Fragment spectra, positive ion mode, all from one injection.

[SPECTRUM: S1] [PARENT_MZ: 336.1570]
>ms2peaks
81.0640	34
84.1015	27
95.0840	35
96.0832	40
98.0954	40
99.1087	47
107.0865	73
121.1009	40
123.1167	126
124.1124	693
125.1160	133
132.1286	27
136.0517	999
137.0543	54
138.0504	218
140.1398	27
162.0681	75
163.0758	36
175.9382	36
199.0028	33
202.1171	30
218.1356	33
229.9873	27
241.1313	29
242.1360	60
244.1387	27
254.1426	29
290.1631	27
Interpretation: Best ion formula, uncertain: C15H27ClNO5+. RT 455 s.
Peak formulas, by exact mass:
- 98.0954 C6H12N+
- 107.0865 C8H11+
- 123.1167 C9H15+
- 124.1124 C8H14N+
- 136.0517 C5H11ClNO+
- 162.0681 C7H13ClNO+
Possible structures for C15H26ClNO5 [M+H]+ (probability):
- CC1(C)CC(OC(=O)CCC(=O)O)CC(C)(C)N1OCCCl (in silico) 0.15
- none of these 0.85

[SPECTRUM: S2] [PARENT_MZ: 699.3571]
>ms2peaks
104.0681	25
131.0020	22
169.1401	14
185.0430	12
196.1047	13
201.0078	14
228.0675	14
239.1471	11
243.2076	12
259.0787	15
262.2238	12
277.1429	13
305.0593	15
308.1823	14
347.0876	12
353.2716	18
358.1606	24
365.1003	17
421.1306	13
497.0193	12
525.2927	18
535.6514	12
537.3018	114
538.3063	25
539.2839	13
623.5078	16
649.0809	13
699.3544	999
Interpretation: Best ion formula, uncertain: C33H56NaO14+. RT 468 s.
Peak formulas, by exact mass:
- 239.1471 C10H23O6+
- 259.0787 C9H16NaO7+
- 353.2716 C21H37O4+
- 537.3018 C27H46NaO9+
- 699.3544 C33H56NaO14+ precursor

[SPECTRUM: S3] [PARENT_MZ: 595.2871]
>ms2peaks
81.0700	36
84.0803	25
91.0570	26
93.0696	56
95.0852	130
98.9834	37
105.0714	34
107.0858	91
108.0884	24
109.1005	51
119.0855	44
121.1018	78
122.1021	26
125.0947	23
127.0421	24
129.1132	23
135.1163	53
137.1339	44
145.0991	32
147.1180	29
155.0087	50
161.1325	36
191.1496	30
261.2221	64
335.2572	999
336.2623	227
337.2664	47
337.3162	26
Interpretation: Probably LPI 18:3, C27H47O12P, as [M+H]+. RT 468 s.
Peak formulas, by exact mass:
- 93.0696 C7H9+
- 95.0852 C7H11+
- 107.0858 C8H11+
- 109.1005 C8H13+
- 119.0855 C9H11+
- 121.1018 C9H13+
- 135.1163 C10H15+
- 137.1339 C10H17+
- 261.2221 C18H29O+
- 335.2572 C21H35O3+

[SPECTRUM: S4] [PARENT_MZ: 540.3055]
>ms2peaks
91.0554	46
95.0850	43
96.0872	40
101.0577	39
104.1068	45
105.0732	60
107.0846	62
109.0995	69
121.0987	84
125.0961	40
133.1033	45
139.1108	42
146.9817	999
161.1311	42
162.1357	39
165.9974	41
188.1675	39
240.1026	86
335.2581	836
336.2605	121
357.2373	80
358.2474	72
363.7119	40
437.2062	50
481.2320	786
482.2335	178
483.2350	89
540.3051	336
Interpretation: Ion C26H48NNaO7P+, likely [M+Na]+ of C26H48NO7P; structure open. Class: Glycerophospholipids. A better scan would help confirm this. RT 473 s.
Peak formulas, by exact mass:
- 91.0554 C7H7+
- 95.0850 C7H11+
- 104.1068 C5H14NO+
- 107.0846 C8H11+
- 125.0961 C8H13O+
- 146.9817 C2H5NaO4P+
- 240.1026 C15H14NO2+
- 437.2062 C21H35NaO6P+
- 481.2320 C23H39NaO7P+
- 540.3051 C26H48NNaO7P+ precursor

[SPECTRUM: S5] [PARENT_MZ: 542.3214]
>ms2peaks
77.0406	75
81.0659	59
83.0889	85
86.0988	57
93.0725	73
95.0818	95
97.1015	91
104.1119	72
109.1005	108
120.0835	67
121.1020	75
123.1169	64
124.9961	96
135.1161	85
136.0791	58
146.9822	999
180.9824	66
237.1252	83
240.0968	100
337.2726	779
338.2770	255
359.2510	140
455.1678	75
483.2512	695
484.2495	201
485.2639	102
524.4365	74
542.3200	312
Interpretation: Ion C26H50NNaO7P+, likely [M+Na]+ of C26H50NO7P; structure open. Class: Glycerophospholipids. RT 496 s.
Peak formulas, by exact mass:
- 97.1015 C7H13+
- 109.1005 C8H13+
- 121.1020 C9H13+
- 123.1169 C9H15+
- 135.1161 C10H15+
- 146.9822 C2H5NaO4P+
- 483.2512 C23H41NaO7P+
- 485.2639 C23H43NaO7P+
- 542.3200 C26H50NNaO7P+ precursor

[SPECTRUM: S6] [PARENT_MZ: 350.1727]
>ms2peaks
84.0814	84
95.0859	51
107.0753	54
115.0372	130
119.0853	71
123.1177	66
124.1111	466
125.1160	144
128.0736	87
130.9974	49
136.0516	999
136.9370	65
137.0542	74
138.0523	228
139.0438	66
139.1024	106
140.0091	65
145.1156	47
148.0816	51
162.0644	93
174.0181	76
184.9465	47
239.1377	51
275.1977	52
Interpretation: Low-mass fragments fit 123.1177 C9H15+, 95.0859 C7H11+, 84.0814 C5H10N+. No confident formula. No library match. RT 526 s.

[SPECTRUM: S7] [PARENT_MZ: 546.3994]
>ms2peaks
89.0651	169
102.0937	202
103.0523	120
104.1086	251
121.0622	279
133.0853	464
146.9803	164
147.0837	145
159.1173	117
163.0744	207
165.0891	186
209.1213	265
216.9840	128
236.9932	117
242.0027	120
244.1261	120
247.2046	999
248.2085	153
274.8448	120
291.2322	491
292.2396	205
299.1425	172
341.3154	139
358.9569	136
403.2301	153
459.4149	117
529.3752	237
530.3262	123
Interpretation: Best ion formula, uncertain: C29H56NO8+. RT 562 s.

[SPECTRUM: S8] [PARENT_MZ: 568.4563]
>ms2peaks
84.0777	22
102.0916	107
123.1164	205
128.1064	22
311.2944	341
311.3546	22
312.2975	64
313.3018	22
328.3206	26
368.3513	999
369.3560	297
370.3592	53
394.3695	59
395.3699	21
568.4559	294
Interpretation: Ion C33H62NO6+, likely [M+H]+ of C33H61NO6; structure open. RT 609 s.
Peak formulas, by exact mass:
- 102.0916 C5H12NO+
- 123.1164 C9H15+
- 311.2944 C20H39O2+
- 368.3513 C23H46NO2+
- 394.3695 C25H48NO2+
- 568.4559 C33H62NO6+ precursor
Possible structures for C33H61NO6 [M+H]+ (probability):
- CCCCCCCCCCCCCCCCCC(=O)OCCN1C(C)(C)CC(OC(=O)CCC(=O)O)CC1(C)C (in silico) 0.21
- none of these 0.79

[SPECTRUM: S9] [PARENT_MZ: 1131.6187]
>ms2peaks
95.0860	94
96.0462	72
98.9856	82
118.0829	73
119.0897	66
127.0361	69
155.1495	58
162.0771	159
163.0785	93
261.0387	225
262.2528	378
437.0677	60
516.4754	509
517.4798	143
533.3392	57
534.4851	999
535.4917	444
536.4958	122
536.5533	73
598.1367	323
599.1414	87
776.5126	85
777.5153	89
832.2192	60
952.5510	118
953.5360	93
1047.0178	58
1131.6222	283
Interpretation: Low-mass fragments fit 95.0860 C7H11+. No confident formula. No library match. RT 638 s.

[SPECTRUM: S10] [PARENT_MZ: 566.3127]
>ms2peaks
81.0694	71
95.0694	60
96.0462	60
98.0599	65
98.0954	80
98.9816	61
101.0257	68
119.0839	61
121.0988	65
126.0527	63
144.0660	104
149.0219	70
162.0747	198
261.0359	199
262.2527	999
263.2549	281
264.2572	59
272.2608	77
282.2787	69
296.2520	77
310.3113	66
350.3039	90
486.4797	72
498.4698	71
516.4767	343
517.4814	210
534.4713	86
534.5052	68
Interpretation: Low-mass fragments fit 144.0660 C6H10NO3+, 98.0954 C6H12N+. No confident formula. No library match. RT 641 s.

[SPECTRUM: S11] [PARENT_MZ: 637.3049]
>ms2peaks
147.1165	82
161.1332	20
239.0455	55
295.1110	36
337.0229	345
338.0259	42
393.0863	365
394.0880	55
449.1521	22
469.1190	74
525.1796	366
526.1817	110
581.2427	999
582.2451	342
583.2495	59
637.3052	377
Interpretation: Best ion formula, uncertain: C33H51O8P2+. RT 656 s.
Peak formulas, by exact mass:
- 147.1165 C11H15+
- 393.0863 C15H23O8P2+
- 469.1190 C21H27O8P2+
- 525.1796 C25H35O8P2+
- 581.2427 C29H43O8P2+
- 637.3052 C33H51O8P2+ precursor

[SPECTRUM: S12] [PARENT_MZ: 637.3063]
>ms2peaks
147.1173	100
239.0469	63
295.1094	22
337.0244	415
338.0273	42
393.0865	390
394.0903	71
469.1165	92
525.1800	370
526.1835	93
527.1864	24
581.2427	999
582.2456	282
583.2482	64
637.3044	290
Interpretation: Best ion formula, uncertain: C33H51O8P2+. RT 657 s.
Peak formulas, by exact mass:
- 147.1173 C11H15+
- 239.0469 C11H12O4P+
- 393.0865 C15H23O8P2+
- 469.1165 C21H27O8P2+
- 525.1800 C25H35O8P2+
- 581.2427 C29H43O8P2+
- 637.3044 C33H51O8P2+ precursor

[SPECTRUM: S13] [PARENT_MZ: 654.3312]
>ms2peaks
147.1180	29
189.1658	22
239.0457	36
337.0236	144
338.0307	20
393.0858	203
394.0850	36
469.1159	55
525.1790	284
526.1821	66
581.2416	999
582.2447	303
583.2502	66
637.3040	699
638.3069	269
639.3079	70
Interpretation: Best ion formula, uncertain: C33H54NO8P2+. This spectrum alone may not be enough to confirm it. RT 658 s.
Peak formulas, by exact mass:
- 393.0858 C15H23O8P2+
- 469.1159 C21H27O8P2+
- 525.1790 C25H35O8P2+
- 581.2416 C29H43O8P2+
- 637.3040 C33H51O8P2+
Possible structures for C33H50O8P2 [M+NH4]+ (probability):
- CC(C)(C)c1ccc(OP2(=O)OCC3(CO2)COP(=O)(Oc2ccc(C(C)(C)C)cc2C(C)(C)C)OC3)c(C(C)(C)C)c1 0.30
- none of these 0.70

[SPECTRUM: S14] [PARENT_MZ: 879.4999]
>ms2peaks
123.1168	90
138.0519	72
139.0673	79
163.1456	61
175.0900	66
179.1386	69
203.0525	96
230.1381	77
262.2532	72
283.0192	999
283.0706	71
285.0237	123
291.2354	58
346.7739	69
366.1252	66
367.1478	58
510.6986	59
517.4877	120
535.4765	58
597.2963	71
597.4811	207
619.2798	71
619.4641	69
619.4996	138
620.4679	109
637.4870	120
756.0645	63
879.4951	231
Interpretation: Ion C45H77NaO13P+, likely [M+Na]+ of C45H77O13P; structure open. Class: Glycerophospholipids. RT 673 s.
Peak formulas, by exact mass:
- 123.1168 C9H15+
- 203.0525 C6H12NaO6+
- 535.4765 C34H63O4+
- 597.2963 C25H51NaO12P+
- 879.4951 C45H77NaO13P+ precursor

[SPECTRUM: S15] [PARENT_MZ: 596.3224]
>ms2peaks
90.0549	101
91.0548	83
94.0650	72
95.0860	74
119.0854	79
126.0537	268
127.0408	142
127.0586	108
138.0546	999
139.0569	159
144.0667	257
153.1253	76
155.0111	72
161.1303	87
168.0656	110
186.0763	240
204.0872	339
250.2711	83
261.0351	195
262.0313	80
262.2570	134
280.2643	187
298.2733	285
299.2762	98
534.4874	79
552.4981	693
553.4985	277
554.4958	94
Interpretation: Low-mass fragments fit 119.0854 C9H11+, 95.0860 C7H11+, 94.0650 C6H8N+, 91.0548 C7H7+, 90.0549 C3H8NO2+. No confident formula. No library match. RT 707 s.

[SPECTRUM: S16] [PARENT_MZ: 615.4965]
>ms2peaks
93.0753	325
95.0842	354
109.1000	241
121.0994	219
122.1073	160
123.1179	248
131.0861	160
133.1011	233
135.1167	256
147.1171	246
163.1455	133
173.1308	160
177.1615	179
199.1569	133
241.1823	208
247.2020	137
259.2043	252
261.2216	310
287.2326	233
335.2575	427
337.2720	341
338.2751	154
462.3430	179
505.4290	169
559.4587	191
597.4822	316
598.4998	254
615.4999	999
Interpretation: Ion C39H67O5+, likely [M+H]+ of C39H66O5; structure open. RT 742 s.

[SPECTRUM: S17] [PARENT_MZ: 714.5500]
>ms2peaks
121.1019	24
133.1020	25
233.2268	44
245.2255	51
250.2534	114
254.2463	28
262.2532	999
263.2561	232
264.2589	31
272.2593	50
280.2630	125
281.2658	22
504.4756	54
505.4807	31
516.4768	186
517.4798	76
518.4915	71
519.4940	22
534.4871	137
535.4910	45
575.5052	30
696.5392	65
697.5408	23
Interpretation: A weak lead: HexCer 34:2;O3, C40H75NO9, [M+H]+. RT 744 s.
Peak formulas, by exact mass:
- 233.2268 C17H29+
- 245.2255 C18H29+
- 250.2534 C17H32N+
- 262.2532 C18H32N+
- 272.2593 C16H34NO2+
- 280.2630 C18H34NO+
- 504.4756 C33H62NO2+
- 516.4768 C34H62NO2+
- 518.4915 C34H64NO2+
- 534.4871 C34H64NO3+
- 696.5392 C40H74NO8+

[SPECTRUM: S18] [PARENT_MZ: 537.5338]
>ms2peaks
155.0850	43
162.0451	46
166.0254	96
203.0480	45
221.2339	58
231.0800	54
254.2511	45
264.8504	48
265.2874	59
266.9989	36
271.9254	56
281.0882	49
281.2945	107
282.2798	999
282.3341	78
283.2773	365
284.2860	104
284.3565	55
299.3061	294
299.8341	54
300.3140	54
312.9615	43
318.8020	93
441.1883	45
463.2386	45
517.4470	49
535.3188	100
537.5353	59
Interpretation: Tentatively N-[2-(hexadecanoylamino)ethyl]hexadecanamide, CCCCCCCCCCCCCCCC(=O)NCCNC(=O)CCCCCCCCCCCCCCC or a related isomer (C34H68N2O2, [M+H]+). A better scan would help confirm this. RT 746 s.
Peak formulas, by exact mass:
- 265.2874 C19H37+
- 281.2945 C18H37N2+
- 282.2798 C18H36NO+
- 299.3061 C18H39N2O+
- 537.5353 C34H69N2O2+ precursor
Possible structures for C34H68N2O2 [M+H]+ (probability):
- N-[2-(hexadecanoylamino)ethyl]hexadecanamide, CCCCCCCCCCCCCCCC(=O)NCCNC(=O)CCCCCCCCCCCCCCC 0.70
- none of these 0.30

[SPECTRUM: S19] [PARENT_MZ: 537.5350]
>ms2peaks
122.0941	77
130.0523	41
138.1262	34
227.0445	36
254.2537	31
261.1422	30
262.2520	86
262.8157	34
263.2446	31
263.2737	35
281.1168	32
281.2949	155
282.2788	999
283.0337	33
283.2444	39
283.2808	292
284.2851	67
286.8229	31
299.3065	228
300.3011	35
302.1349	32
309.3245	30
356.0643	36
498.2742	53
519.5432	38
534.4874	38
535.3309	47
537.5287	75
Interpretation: Tentatively N-[2-(hexadecanoylamino)ethyl]hexadecanamide, CCCCCCCCCCCCCCCC(=O)NCCNC(=O)CCCCCCCCCCCCCCC or a related isomer (C34H68N2O2, [M+H]+). Class: Fatty Acyls. RT 747 s.
Peak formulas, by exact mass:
- 262.2520 C18H32N+
- 281.2949 C18H37N2+
- 282.2788 C18H36NO+
- 299.3065 C18H39N2O+
Possible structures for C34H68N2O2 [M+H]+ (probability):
- N-[2-(hexadecanoylamino)ethyl]hexadecanamide, CCCCCCCCCCCCCCCC(=O)NCCNC(=O)CCCCCCCCCCCCCCC 0.68
- none of these 0.32

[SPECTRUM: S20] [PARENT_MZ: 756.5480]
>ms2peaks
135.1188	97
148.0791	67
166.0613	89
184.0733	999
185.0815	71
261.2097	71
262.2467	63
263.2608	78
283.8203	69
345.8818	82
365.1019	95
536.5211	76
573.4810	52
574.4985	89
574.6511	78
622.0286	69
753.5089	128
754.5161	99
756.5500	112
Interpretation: Probably PC 34:3, C42H78NO8P, as [M+H]+. A better scan would help confirm this. RT 748 s.
Peak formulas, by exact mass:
- 184.0733 C5H15NO4P+
- 185.0815 C9H13O4+
- 536.5211 C38H66N+
- 756.5500 C42H79NO8P+ precursor

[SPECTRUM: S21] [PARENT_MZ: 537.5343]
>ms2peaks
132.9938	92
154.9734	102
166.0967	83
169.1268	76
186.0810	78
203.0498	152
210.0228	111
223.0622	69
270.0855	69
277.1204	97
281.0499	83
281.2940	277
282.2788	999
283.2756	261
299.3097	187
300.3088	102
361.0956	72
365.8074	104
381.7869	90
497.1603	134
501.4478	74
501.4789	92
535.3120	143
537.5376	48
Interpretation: Best ion formula, uncertain: C34H69N2O2+. RT 762 s.
Peak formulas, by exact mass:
- 281.2940 C18H37N2+
- 282.2788 C18H36NO+
- 283.2756 C17H35N2O+
- 537.5376 C34H69N2O2+ precursor
Possible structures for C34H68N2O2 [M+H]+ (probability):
- N-[2-(hexadecanoylamino)ethyl]hexadecanamide, CCCCCCCCCCCCCCCC(=O)NCCNC(=O)CCCCCCCCCCCCCCC 0.29
- none of these 0.71

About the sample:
Organism: Solanum tuberosum
Acquired on: maXis Impact
Method: C18 reversed-phase, positive polarity, maXis Impact
Treatment: Baked
Material: potato tuber
Flesh color: White
Strain: Atlantic
Project: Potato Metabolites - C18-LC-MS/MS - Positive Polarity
Tags: Potato metabolites
MassIVE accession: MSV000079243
